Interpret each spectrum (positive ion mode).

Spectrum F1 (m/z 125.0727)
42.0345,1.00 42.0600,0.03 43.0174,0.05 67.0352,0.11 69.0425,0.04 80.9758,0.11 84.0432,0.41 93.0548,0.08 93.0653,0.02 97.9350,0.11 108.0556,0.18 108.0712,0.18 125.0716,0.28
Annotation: By mass alone: 42.0345 C2H4N+. No formula scored well. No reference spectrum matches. It comes off at 36.4 min.

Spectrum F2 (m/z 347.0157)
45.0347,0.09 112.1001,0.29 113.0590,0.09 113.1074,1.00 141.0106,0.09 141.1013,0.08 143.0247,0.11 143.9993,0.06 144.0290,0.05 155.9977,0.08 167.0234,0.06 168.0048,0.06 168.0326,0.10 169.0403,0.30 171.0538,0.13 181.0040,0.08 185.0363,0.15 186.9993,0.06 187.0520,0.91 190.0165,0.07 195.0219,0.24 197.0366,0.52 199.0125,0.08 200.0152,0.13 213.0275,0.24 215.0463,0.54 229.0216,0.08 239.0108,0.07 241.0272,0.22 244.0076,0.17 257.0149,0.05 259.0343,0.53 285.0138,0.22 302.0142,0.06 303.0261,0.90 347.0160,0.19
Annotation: Mass differences fit CO2 to 303.0261. By mass alone: 113.1074 C6H13N2+. No formula scored well. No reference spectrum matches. It comes off at 36.7 min.

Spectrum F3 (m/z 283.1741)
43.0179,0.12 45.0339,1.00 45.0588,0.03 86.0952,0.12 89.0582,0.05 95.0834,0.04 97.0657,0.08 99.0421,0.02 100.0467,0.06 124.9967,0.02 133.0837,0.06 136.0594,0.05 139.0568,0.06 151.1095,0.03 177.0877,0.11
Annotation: By mass alone: 97.0657 C6H9O+, 45.0339 C2H5O+, 43.0179 C2H3O+. No formula scored well. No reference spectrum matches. It comes off at 36.5 min.

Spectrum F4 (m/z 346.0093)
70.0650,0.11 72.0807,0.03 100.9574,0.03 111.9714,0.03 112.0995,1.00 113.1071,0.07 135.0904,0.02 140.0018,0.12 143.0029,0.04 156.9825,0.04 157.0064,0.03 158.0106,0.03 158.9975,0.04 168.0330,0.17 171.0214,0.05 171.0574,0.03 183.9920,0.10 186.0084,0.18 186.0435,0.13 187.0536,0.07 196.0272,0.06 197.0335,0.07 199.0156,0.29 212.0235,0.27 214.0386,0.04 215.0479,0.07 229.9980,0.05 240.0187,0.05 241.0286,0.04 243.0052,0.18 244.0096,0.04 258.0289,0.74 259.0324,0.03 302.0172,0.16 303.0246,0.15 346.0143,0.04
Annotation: By mass alone: 113.1071 C6H13N2+, 70.0650 C4H8N+. No formula scored well. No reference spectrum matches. It comes off at 36.7 min.

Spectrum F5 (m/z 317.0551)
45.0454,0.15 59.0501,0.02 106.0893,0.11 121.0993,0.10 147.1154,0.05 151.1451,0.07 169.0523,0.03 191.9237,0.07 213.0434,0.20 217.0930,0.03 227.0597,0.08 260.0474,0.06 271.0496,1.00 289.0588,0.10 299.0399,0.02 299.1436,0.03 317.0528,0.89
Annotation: Mass differences fit CH2O2 to 271.0496. Candidate ion formulas, none certain: C10H13N4O6S+, score 0.23. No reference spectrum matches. It comes off at 36.6 min.

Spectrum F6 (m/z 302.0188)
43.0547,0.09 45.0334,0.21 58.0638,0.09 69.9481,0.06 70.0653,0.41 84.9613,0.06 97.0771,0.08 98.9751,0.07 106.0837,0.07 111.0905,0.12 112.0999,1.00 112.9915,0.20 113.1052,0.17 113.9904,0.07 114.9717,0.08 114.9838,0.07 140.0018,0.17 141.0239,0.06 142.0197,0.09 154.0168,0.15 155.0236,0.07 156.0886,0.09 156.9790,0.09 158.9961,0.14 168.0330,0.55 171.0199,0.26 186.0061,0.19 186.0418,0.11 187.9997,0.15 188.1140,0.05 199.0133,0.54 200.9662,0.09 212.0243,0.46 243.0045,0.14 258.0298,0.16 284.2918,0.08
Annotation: Mass differences fit CO2 to 258.0298. By mass alone: 70.0653 C4H8N+, 45.0334 C2H5O+, 43.0547 C3H7+. Often a marker: 70.0653 (proline immonium); isomers are possible. No formula scored well. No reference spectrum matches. It comes off at 36.8 min.

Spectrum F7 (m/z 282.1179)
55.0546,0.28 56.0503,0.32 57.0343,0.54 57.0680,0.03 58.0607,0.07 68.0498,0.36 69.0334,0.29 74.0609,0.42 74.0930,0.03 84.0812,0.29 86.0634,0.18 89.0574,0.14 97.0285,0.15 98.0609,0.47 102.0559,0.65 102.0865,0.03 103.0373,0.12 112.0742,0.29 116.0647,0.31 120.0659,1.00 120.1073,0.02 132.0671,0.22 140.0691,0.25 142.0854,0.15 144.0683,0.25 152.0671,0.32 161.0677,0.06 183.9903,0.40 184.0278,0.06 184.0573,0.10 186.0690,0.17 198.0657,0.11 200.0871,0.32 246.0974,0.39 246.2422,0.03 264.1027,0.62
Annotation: Ion formula probably C10H20NO8+. Likely class: Carboxylic acids and derivatives. It comes off at 36.6 min.
Fragment ions: 55.0546: C4H7+; 56.0503: C3H6N+; 57.0343: C3H5O+; 68.0498: C4H6N+; 69.0334: C4H5O+; 74.0609: C3H8NO+; 84.0812: C5H10N+ loss of C5H10O8; 97.0285: C5H5O2+ loss of C5H15NO6; 98.0609: C5H8NO+ loss of C5H12O7; 120.0659: C4H10NO3+ loss of C6H10O5; 142.0854: C7H12NO2+ loss of C3H8O6; 246.0974: C10H16NO6+ loss of 2 H2O

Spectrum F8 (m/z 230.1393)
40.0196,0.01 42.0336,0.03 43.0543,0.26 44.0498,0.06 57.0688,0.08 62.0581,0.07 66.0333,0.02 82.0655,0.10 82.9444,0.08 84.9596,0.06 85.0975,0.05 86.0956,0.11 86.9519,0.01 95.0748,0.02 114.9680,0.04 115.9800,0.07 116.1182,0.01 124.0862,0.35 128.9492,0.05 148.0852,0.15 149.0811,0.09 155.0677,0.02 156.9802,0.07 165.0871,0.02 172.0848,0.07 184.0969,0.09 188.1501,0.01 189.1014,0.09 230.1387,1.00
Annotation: Ion formula probably C12H16N5+. The call may need more than this one scan. It comes off at 36.4 min.
Fragment ions: 42.0336: C2H4N+ loss of C10H12N4; 43.0543: C3H7+ loss of C9H9N5; 44.0498: C2H6N+ loss of C10H10N4; 57.0688: C4H9+ loss of C8H7N5; 66.0333: C4H4N+ loss of C8H12N4; 82.0655: C5H8N+ loss of C7H8N4; 86.0956: C5H12N+ loss of C7H4N4; 124.0862: C6H10N3+ loss of C6H6N2; 149.0811: C7H9N4+ loss of C5H7N; 189.1014: C9H11N5+•; 230.1387: C12H16N5+ (precursor)

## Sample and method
Species: Homo sapiens
Instrument: 6545 Q-TOF LC/MS
Dose: 2 uL injection
Project: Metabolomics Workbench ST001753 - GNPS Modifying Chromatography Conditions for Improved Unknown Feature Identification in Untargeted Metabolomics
Tags: GNPS
